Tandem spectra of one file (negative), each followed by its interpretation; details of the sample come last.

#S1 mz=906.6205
m/z 906.6165 rel 100 ion C51H89NO10P- (precursor)
m/z 770.5701 rel 83
m/z 121.0303 rel 64 ion C7H5O2-
m/z 281.2475 rel 16 ion C18H33O2-
m/z 832.5993 rel 16
m/z 768.1536 rel 11
m/z 77.0379 rel 5 ion C6H5-
m/z 91.0526 rel 5
m/z 99.0051 rel 5
m/z 146.0239 rel 5
Which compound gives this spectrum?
Tentatively the lipid PC 42:6 (C50H88NO8P, [M+HCOO]-). This scan alone may not settle the call. (p = 0.54). Observed at 127 s.

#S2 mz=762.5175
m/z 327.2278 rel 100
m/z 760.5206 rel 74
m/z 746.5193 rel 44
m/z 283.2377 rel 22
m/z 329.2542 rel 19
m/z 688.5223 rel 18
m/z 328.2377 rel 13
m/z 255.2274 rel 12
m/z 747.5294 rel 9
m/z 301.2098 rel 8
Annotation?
Tentative composition C41H78ClNO7P-. Another ion of the same compound would help confirm this. Observed at 141 s.

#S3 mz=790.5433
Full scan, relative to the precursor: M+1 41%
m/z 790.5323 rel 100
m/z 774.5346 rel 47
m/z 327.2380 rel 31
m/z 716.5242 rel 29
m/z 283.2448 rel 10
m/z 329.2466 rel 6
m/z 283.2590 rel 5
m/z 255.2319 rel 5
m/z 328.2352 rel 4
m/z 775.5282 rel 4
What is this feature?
Tentative composition C45H77NO8P-. The call may need more than this one scan. Observed at 141 s.

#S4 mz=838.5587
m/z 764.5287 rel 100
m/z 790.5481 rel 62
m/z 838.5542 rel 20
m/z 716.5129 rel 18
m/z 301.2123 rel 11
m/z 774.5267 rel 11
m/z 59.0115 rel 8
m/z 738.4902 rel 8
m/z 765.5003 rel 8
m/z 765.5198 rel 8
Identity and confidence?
Tentative composition C44H82NNaO10P-. Another ion of the same compound would help confirm this. Observed at 141 s.

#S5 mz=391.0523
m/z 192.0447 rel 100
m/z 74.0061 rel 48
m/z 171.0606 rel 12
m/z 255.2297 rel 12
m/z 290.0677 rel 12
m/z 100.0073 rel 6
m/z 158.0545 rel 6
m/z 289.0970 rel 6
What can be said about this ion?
Ranked ion formulas (unconfirmed): C18H16ClN2O4S- 0.10. Observed at 131 s.

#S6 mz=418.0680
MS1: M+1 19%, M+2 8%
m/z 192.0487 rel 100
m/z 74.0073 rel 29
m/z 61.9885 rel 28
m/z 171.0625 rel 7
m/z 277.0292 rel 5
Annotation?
Ranked ion formulas (unconfirmed): C16H15F3N3O5S- 0.39. Observed at 135 s.

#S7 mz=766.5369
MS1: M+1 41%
m/z 766.5309 rel 100 ion C43H77NO8P- (precursor)
m/z 303.2300 rel 29 ion C20H31O2-
m/z 762.5059 rel 10
m/z 283.2614 rel 6 ion C18H35O2-
m/z 255.2386 rel 4
m/z 480.2975 rel 3
m/z 305.2471 rel 3 ion C20H33O2-
m/z 304.2389 rel 3
m/z 327.2304 rel 3
m/z 760.5283 rel 2
Best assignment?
Likely the lipid PE 38:4 (C43H78NO8P, [M-H]-). (p = 0.75). Observed at 141 s.

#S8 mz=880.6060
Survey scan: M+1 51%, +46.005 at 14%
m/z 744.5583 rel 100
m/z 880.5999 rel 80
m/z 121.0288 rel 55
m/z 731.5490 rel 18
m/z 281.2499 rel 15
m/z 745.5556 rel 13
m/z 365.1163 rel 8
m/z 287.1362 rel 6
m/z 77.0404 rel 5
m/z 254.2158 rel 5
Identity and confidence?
Tentative composition C49H87NO10P-. Observed at 127 s.

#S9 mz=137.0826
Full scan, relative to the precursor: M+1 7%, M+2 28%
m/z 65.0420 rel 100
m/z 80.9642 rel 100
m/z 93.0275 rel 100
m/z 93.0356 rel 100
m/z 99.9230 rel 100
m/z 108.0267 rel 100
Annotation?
Composition C6H9N4-; not identified further. This scan alone may not settle the call. Much of the strong signal is not assigned to this ion. Observed at 125 s.

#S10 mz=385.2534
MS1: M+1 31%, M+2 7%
m/z 307.2733 rel 100 ion C19H35N2O- (loss of CH2O2S)
m/z 339.2627 rel 20 ion C19H35N2O3- (loss of CH2S)
m/z 351.2698 rel 19
m/z 74.0254 rel 18 ion C2H4NO2-
m/z 111.0547 rel 10 ion C5H7N2O-
m/z 238.2523 rel 10 ion C16H32N-
m/z 250.2504 rel 8
m/z 41.9969 rel 5 ion CNO-
m/z 59.0147 rel 5 ion C2H3O2-
m/z 79.9597 rel 5
What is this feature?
C20H37N2O3S-; most likely C20H38N2O3S as [M-H]-. No structure assigned. Class: Carboxylic acids and derivatives. This scan alone may not settle the call. (p = 0.80). Observed at 125 s.

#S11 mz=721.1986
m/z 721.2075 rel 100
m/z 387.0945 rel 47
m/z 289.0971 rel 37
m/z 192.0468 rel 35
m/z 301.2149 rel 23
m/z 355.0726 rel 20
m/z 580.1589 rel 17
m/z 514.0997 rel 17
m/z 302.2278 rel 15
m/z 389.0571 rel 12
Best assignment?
Ranked ion formulas (unconfirmed): C30H43O16P2- 0.17. The spectrum may be mixed. Observed at 128 s.

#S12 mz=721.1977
m/z 721.1883 rel 100 ion C30H34BrN12O5- (precursor)
m/z 192.0506 rel 42
m/z 289.0993 rel 41
m/z 387.0999 rel 30
m/z 287.1388 rel 26
m/z 689.4962 rel 19
m/z 514.1027 rel 18
m/z 580.1519 rel 18
m/z 355.0671 rel 14
m/z 689.1641 rel 12 ion C29H30BrN12O4- (loss of CH4O)
What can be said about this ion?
Tentative composition C30H34BrN12O5-. This scan alone may not settle the call. (p = 0.77). Observed at 131 s.
Ranked candidates for C30H35BrN12O5 [M-H]-: Brostallicin, C=C(Br)C(=O)Nc1cc(C(=O)Nc2cc(C(=O)Nc3cc(C(=O)Nc4cc(C(=O)NCCNC(=N)N)n(C)c4)n(C)c3)n(C)c2)n(C)c1 (0.18); other (0.82)

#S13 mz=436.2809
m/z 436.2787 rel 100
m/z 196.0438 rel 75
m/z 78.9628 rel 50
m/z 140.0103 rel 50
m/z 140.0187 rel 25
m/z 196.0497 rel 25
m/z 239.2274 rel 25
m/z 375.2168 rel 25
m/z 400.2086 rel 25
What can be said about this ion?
Composition C21H43NO6P-; not identified further. This scan alone may not settle the call. Observed at 137 s.

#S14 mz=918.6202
m/z 844.5760 rel 100 ion C49H83NO8P- (loss of C3H6O2)
m/z 918.6183 rel 31 ion C52H89NO10P- (precursor)
m/z 790.5136 rel 25
m/z 790.5334 rel 24 ion C45H77NO8P-
m/z 789.5499 rel 22
m/z 790.5847 rel 18
m/z 863.5886 rel 14
m/z 327.2257 rel 11
m/z 776.5469 rel 11
m/z 789.5262 rel 11
What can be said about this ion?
Tentatively the lipid PS 46:6 (C52H90NO10P, [M-H]-). (p = 0.58). Observed at 137 s.

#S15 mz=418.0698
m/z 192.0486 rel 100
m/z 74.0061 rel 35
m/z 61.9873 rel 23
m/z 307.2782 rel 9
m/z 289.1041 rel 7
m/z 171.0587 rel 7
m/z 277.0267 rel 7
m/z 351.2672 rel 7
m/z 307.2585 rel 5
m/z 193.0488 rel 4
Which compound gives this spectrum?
Ranked ion formulas (unconfirmed): C18H16N3O7S- 0.21; C16H15F3N3O5S- 0.21. Observed at 125 s.

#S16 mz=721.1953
m/z 721.1846 rel 100
m/z 690.5039 rel 68
m/z 387.0972 rel 44
m/z 192.0486 rel 26
m/z 302.2155 rel 26
m/z 227.2029 rel 23 ion C14H27O2-
m/z 289.1017 rel 22
m/z 255.2319 rel 19
m/z 287.1412 rel 19
m/z 301.2197 rel 19 ion C10H25N10O-
Identity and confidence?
Tentative composition C30H34BrN12O5-. This scan alone may not settle the call. (p = 0.84). Observed at 124 s.
Ranked candidates for C30H35BrN12O5 [M-H]-: Brostallicin, C=C(Br)C(=O)Nc1cc(C(=O)Nc2cc(C(=O)Nc3cc(C(=O)Nc4cc(C(=O)NCCNC(=N)N)n(C)c4)n(C)c3)n(C)c2)n(C)c1 (0.18); other (0.82)

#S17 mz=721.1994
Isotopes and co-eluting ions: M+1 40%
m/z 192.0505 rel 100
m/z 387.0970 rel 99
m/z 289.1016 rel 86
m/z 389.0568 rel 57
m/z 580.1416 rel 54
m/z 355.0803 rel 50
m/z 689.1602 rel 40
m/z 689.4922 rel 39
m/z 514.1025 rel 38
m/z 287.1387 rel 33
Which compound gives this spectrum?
Tentative composition C30H34BrN12O5-. This scan alone may not settle the call. (p = 0.82). Observed at 134 s.
Ranked candidates for C30H35BrN12O5 [M-H]-: Brostallicin, C=C(Br)C(=O)Nc1cc(C(=O)Nc2cc(C(=O)Nc3cc(C(=O)Nc4cc(C(=O)NCCNC(=N)N)n(C)c4)n(C)c3)n(C)c2)n(C)c1 (0.18); other (0.82)

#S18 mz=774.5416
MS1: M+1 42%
m/z 774.5347 rel 100 ion C45H77NO7P- (precursor)
m/z 327.2304 rel 27
m/z 760.5168 rel 8
m/z 329.2441 rel 8
m/z 283.2425 rel 6 ion C21H31-
m/z 464.3119 rel 6
m/z 328.2301 rel 3
m/z 700.5277 rel 2
m/z 284.2460 rel 2
Best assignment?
Tentatively the lipid PE O-40:7 (C45H78NO7P, [M-H]-). (p = 0.55). Observed at 139 s.

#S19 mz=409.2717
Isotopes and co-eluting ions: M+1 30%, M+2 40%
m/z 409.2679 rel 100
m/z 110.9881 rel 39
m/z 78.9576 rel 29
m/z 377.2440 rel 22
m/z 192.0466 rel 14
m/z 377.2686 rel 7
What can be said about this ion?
Tentative composition C20H42O6P-. Observed at 133 s.

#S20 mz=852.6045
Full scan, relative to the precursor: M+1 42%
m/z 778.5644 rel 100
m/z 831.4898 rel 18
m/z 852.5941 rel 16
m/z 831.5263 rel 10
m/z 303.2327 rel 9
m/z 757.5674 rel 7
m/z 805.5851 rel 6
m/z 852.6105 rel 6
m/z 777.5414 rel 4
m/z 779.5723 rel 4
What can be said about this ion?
Tentative composition C48H85NO9P-. The selected precursor is its M+2 isotope peak. Observed at 139 s.

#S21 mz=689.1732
m/z 192.0486 rel 100
m/z 689.1678 rel 67 ion C32H34N4NaO8S2- (precursor)
m/z 253.2155 rel 55
m/z 548.1226 rel 53
m/z 289.1065 rel 44
m/z 254.2205 rel 28
m/z 255.2252 rel 14
m/z 227.1987 rel 9
m/z 74.0073 rel 7 ion C2H4NS-
m/z 171.0569 rel 7
Best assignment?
Tentative composition C32H34N4NaO8S2-. Another ion of the same compound would help confirm this. (p = 0.90) The spectrum may be mixed. Observed at 131 s.

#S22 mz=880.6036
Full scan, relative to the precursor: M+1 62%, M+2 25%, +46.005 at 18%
m/z 744.5436 rel 100
m/z 880.5922 rel 82
m/z 121.0273 rel 53
m/z 281.2501 rel 13 ion C18H33O2-
m/z 745.5485 rel 6
m/z 806.5541 rel 6
m/z 806.5900 rel 5
m/z 77.0392 rel 4 ion C6H5-
Which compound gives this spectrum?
Tentatively the lipid PC 40:5 (C48H86NO8P, [M+HCOO]-). This scan alone may not settle the call. (p = 0.69). Observed at 124 s.

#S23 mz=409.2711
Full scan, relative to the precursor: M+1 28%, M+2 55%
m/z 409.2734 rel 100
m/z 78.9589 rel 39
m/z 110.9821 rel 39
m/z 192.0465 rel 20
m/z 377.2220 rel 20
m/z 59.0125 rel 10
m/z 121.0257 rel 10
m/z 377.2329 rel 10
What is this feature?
Tentative composition C20H42O6P-. This scan alone may not settle the call. Observed at 129 s.

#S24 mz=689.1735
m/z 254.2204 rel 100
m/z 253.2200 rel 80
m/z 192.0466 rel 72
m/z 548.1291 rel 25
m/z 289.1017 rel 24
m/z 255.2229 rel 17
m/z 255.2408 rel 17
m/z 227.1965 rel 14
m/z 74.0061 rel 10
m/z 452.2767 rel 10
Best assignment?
Tentative composition C32H34N4NaO8S2-. Another ion of the same compound would help confirm this. The spectrum may be mixed. Observed at 125 s.

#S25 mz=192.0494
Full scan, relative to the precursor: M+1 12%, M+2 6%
m/z 74.0061 rel 100 ion C2H4NS-
m/z 71.9916 rel 39 ion C2H2NS-
m/z 117.0339 rel 7 ion C8H5O- (loss of C2H5NS)
m/z 134.0236 rel 6
m/z 92.0543 rel 4
What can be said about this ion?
C10H10NOS-; most likely C10H11NOS as [M-H]-. No structure assigned. Class: Benzene and substituted derivatives. This scan alone may not settle the call. (p = 0.90). Observed at 125 s.
Ranked candidates for C10H11NOS [M-H]-: N-ethanethioyl-2-phenylacetamide, CC(=S)NC(=O)Cc1ccccc1 (0.18); O=C(Cc1ccccc1)NC=CS (in silico) (0.09); other (0.73)

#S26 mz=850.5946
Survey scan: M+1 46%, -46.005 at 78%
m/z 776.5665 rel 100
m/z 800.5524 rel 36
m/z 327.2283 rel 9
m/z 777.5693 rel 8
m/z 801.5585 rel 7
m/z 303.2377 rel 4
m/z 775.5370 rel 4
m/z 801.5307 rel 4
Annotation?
Tentative composition C48H85NO9P-. Observed at 137 s.

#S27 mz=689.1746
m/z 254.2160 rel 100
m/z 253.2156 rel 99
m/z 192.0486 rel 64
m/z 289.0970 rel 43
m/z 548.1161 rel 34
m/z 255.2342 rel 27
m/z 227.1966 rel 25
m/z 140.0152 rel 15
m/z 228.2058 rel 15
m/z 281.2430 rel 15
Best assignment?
Tentative composition C32H34N4NaO8S2-. Another ion of the same compound would help confirm this. The spectrum may be mixed. Observed at 124 s.

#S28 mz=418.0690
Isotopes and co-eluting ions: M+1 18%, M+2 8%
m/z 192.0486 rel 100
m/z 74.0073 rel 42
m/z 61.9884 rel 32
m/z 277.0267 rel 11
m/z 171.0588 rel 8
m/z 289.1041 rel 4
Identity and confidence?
Ranked ion formulas (unconfirmed): C16H15F3N3O5S- 0.36. Observed at 131 s.

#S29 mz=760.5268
m/z 760.5246 rel 100 ion C44H75NO7P- (precursor)
m/z 327.2330 rel 45 ion C22H31O2-
m/z 687.5384 rel 11
m/z 498.2805 rel 6
m/z 283.2354 rel 5
m/z 686.5145 rel 4
m/z 282.2572 rel 2
m/z 328.2225 rel 2 ion C14H35NO5P-
m/z 432.2929 rel 2
m/z 450.2799 rel 2 ion C25H41NO4P-
Which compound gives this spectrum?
Tentative composition C44H75NO7P-. Observed at 139 s.

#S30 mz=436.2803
m/z 436.2784 rel 100 ion C21H43NO6P- (precursor)
m/z 196.0358 rel 55 ion C5H11NO5P-
m/z 78.9590 rel 28 ion O3P-
m/z 140.0103 rel 18 ion C2H7NO4P-
m/z 239.2468 rel 18
m/z 375.2329 rel 18
m/z 135.1223 rel 9
m/z 393.2283 rel 9
Annotation?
C21H43NO6P-; most likely C21H44NO6P as [M-H]-. No structure assigned. Class: Glycerophospholipids. (p = 0.93). Observed at 142 s.

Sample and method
Organism or sample type: Homo sapiens
MS platform: ABI Sciex 6600 TripleTOF
Genotype: circLARP2 knockout
Material: Cultured cells
Strain: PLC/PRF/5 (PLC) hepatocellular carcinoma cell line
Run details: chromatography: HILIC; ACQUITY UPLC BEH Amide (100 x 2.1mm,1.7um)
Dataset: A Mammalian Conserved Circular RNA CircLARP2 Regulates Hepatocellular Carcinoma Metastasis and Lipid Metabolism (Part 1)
